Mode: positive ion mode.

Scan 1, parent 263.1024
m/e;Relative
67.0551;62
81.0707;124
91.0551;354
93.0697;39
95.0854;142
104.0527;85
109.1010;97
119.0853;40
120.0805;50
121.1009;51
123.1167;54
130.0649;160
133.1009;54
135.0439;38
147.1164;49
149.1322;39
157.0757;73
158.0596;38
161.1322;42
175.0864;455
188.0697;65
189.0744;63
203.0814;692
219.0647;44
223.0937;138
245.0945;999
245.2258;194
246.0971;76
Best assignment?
Ion C13H15N2O4+, likely [M+H]+ of C13H14N2O4; structure open. RT = 93 s

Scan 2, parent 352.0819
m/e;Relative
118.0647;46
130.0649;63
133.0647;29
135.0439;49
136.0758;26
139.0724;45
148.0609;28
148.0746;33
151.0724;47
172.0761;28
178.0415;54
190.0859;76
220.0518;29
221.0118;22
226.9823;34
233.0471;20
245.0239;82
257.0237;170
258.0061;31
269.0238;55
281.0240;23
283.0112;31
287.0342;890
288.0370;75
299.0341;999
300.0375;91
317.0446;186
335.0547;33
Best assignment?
[M+NH4]+ of C13H16Cl2N2O4; best candidate, uncertain: CC(=O)Nc1ccc(C(O)C(CO)NC(=O)C(Cl)Cl)cc1. Likely class: Benzene and substituted derivatives. RT = 94 s.
Assigned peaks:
317.0446 C13H15Cl2N2O3+ (H2O + NH3 lost)
299.0341 C13H13Cl2N2O2+ (2 H2O + NH3 lost)
287.0342 C12H13Cl2N2O2+ (CH7NO2 lost)
269.0238 C12H11Cl2N2O+ (CH9NO3 lost)
257.0237 C11H11Cl2N2O+ (C2H9NO3 lost)
245.0239 C10H11Cl2N2O+
190.0859 C11H12NO2+
178.0415 C10H9ClN+
135.0439 C8H7O2+
130.0649 C9H8N+
118.0647 C8H8N+
Possible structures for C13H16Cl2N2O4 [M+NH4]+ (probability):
CC(=O)Nc1ccc(C(O)C(CO)NC(=O)C(Cl)Cl)cc1 (0.66)
CC(=O)Nc1cccc(C(O)C(CO)NC(=O)C(Cl)Cl)c1 (in silico) (0.03)
something else (0.31)

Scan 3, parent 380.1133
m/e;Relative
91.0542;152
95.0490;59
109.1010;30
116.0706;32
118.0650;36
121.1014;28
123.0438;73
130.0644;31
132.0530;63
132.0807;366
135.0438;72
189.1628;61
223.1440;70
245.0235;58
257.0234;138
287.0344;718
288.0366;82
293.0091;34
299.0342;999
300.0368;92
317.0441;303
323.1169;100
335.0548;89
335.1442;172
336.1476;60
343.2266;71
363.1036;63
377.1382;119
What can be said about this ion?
Low-mass fragments fit 132.0807 C9H10N+, 123.0438 C7H7O2+, 95.0490 C6H7O+, 91.0542 C7H7+. Commonly read as 91.0542 (benzyl or tropylium), though other structures fit. RT = 94 s

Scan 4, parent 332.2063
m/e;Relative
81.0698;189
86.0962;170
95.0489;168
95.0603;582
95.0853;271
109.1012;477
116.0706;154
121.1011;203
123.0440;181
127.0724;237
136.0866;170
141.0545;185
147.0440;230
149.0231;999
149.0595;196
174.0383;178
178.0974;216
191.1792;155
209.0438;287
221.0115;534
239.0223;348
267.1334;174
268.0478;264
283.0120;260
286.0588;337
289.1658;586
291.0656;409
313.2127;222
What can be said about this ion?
Ion formula probably C16H30NO6+. This scan alone may not settle the call. RT = 95 s

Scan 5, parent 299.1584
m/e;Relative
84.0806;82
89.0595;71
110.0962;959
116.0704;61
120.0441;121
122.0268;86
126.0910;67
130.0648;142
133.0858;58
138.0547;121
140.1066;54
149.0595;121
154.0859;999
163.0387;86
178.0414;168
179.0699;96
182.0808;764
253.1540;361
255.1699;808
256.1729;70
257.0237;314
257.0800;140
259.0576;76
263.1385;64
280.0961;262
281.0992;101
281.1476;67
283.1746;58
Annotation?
Precursor loses CO2 to 255.1699, CH2O2 to 253.1540. Low-mass fragments fit 154.0859 C8H12NO2+, 140.1066 C8H14NO+, 138.0547 C7H8NO2+, 133.0858 C6H13O3+, 130.0648 C9H8N+, 126.0910 C7H12NO+, 116.0704 C5H10NO2+, 110.0962 C7H12N+, 89.0595 C4H9O2+, 84.0806 C5H10N+. RT = 95 s

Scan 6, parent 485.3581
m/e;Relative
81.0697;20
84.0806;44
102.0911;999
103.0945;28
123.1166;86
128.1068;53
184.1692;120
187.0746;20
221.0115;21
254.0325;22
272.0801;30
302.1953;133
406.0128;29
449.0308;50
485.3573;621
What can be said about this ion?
[M+H]+ of C26H48N2O6, probably CC1(C)CC(OC(=O)CCC(=O)OC2CC(C)(C)N(CCO)C(C)(C)C2)CC(C)(C)N1CCO. Likely class: Piperidines. RT = 95 s.
Assigned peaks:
485.3573 C26H49N2O6+ (precursor)
302.1953 C15H28NO5+ (*OC(=O)CCC(=O)OC1CC(C)(C)N(CCO)C(C)(C)C1)
184.1692 C11H22NO+ (*C1CC(C)(C)N(CCO)C(C)(C)C1)
128.1068 C7H14NO+
123.1166 C9H15+
102.0911 C5H12NO+
84.0806 C5H10N+ tetrahydropyridinium (piperidine type)
Possible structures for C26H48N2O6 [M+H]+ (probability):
CC1(C)CC(OC(=O)CCC(=O)OC2CC(C)(C)N(CCO)C(C)(C)C2)CC(C)(C)N1CCO (0.71)
CCON1C(C)(C)CC(OC(=O)CCC(=O)OC2CC(C)(C)N(OCC)C(C)(C)C2)CC1(C)C (0.04)
something else (0.25)

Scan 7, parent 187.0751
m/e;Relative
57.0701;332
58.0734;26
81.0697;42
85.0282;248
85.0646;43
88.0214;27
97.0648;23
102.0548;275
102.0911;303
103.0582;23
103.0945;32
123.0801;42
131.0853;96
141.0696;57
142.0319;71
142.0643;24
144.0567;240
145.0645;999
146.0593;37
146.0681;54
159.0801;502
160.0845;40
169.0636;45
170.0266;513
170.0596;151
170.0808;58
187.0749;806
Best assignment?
Ion formula probably C12H11O2+. RT = 96 s.
Assigned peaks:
187.0749 C12H11O2+ (precursor)
169.0636 C12H9O+ (H2O lost)
159.0801 C11H11O+ (CO lost)
145.0645 C10H9O+ (C2H2O lost)
144.0567 C10H8O+•
141.0696 C11H9+ (CH2O2 lost)
131.0853 C10H11+ (C2O2 lost)
85.0282 C4H5O2+

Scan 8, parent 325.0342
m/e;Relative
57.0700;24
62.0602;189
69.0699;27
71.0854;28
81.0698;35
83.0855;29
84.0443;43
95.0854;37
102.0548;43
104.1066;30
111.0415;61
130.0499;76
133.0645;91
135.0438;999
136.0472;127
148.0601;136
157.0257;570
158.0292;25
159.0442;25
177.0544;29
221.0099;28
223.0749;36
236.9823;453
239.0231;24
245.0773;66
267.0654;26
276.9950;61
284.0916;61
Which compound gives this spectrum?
Low-mass fragments fit 148.0601 C5H10NO4+, 130.0499 C5H8NO3+, 62.0602 C2H8NO+. Candidate ion formulas, none certain: C9H15N2O7P2+ 0.22. RT = 96 s

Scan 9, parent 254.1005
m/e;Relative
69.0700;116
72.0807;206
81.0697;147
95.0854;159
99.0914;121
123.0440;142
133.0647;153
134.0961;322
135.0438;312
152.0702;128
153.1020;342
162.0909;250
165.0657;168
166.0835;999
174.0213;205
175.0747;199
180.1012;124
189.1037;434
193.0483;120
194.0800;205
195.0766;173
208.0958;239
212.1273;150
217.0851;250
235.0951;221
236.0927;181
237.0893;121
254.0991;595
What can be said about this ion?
Precursor loses CH2O2 to 208.0958, C2H4O2 to 194.0800, C2H2O3 to 180.1012. Low-mass fragments fit 152.0702 C8H10NO2+, 134.0961 C9H12N+, 123.0440 C7H7O2+, 99.0914 C5H11N2+, 95.0854 C7H11+, 81.0697 C6H9+, 72.0807 C4H10N+, 69.0700 C5H9+. RT = 97 s

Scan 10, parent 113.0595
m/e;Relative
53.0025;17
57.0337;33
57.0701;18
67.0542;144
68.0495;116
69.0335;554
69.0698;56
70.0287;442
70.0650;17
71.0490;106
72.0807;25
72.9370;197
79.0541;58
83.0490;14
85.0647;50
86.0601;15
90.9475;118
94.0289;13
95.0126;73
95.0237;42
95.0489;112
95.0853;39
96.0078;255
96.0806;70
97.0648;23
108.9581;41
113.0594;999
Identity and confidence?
The ion is C6H9O2+. Possibly formed in the source. RT = 97 s

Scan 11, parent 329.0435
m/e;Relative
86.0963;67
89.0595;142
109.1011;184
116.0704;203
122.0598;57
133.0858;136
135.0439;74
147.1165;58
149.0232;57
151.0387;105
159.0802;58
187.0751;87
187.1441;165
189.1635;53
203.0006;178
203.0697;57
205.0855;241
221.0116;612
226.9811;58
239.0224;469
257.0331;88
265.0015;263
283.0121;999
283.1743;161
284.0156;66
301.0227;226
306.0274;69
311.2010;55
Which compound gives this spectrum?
Low-mass fragments fit 122.0598 C7H8NO+, 116.0704 C5H10NO2+, 109.1011 C8H13+, 89.0595 C4H9O2+, 86.0963 C5H12N+. RT = 98 s

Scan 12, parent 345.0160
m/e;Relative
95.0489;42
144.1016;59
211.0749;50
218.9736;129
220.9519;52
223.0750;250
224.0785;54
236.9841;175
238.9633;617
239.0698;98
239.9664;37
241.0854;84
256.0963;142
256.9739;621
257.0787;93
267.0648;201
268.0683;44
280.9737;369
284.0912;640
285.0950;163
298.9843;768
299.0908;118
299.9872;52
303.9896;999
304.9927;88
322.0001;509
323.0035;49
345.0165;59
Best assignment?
Likely inorganic or metal-containing ion. RT = 99 s

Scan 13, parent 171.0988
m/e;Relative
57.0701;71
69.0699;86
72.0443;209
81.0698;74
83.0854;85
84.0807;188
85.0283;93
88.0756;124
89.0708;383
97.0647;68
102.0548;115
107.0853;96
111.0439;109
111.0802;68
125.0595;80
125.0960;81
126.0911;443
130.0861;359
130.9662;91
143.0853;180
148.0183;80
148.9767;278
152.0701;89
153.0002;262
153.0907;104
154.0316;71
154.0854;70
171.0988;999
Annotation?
Ion formula probably C5H11N6O+. This spectrum alone may not be enough to confirm it. RT = 99 s

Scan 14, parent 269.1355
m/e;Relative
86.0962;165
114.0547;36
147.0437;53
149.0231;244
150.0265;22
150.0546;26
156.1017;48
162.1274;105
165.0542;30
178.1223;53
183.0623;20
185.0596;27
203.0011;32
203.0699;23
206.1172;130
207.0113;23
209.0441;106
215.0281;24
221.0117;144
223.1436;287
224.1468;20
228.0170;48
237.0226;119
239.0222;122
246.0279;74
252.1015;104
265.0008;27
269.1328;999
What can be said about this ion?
Low-mass fragments fit 162.1274 C11H16N+, 86.0962 C5H12N+. Commonly read as 86.0962 (leucine or isoleucine immonium), though other structures fit. RT = 100 s

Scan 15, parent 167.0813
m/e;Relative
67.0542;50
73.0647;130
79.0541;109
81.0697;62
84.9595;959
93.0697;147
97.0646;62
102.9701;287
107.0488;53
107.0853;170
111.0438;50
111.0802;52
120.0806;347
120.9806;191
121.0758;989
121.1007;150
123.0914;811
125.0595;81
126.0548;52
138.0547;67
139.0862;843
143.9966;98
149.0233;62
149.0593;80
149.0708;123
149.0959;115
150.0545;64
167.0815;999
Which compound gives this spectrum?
Ion C8H11N2O2+, likely [M+H]+ of C8H10N2O2; structure open. RT = 100 s.
Assigned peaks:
167.0815 C8H11N2O2+ (precursor)
150.0545 C8H8NO2+ (NH3 lost)
149.0708 C8H9N2O+ (H2O lost)
139.0862 C7H11N2O+ (CO lost)
138.0547 C7H8NO2+ (CH3N lost)
126.0548 C6H8NO2+ (C2H3N lost)
125.0595 C7H9O2+ (CH2N2 lost)
123.0914 C7H11N2+ (CO2 lost)
121.0758 C7H9N2+ (CH2O2 lost)
111.0802 C7H11O+ (CN2O lost)
111.0438 C6H7O2+ (C2H4N2 lost)
107.0488 C7H7O+ (CH4N2O lost)
97.0646 C6H9O+ (C2H2N2O lost)
93.0697 C7H9+ (CH2N2O2 lost)
81.0697 C6H9+ (C2H2N2O2 lost)
79.0541 C6H7+ (C2H4N2O2 lost)
73.0647 C4H9O+ (C4H2N2O lost)
67.0542 C5H7+

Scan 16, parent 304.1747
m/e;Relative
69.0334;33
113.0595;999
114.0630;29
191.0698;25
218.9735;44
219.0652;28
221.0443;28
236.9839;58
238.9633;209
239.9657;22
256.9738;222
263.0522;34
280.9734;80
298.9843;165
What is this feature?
[M+NH4]+ of C14H22O6; best candidate, uncertain: C=C(C)C(=O)OCCOCCOCCOC(=O)C(=C)C. RT = 100 s.
Assigned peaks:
113.0595 C6H9O2+
Possible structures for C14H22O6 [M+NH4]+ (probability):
C=C(C)C(=O)OCCOCCOCCOC(=O)C(=C)C (0.64)
something else (0.36)

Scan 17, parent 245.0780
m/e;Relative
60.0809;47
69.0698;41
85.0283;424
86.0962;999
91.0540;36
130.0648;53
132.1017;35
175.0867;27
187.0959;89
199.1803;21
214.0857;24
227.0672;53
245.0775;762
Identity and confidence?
Low-mass fragments fit 86.0962 C5H12N+, 85.0283 C4H5O2+. Commonly read as 86.0962 (leucine or isoleucine immonium), 85.0283 (the acylcarnitine marker), though other structures fit. RT = 101 s

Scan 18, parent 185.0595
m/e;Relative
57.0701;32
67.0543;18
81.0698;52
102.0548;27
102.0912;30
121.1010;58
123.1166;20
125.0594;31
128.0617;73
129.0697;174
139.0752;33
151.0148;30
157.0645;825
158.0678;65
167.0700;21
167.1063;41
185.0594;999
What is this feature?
Ion C12H9O2+, likely [M+H]+ of C12H8O2; structure open. RT = 102 s.
Assigned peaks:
185.0594 C12H9O2+ (precursor)
157.0645 C11H9O+ (CO lost)
129.0697 C10H9+ (C2O2 lost)

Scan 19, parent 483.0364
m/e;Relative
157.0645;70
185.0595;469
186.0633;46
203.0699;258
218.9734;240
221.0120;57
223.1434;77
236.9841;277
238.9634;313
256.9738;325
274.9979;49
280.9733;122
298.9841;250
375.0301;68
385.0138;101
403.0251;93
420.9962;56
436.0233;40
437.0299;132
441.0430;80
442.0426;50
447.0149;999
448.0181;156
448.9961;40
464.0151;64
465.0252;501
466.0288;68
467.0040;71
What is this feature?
Likely metal adduct ion. RT = 102 s

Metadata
Organism: Alternaria
MS platform: Q Exactive
Preparation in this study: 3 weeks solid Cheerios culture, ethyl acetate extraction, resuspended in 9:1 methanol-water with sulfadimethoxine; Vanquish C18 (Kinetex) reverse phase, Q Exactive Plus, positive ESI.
Time: 3 weeks
Material: fungal culture extract
Extract: ethyl acetate
Method: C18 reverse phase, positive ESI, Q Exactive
Dataset: Chemical and Genetic Fungal Diversity
Repository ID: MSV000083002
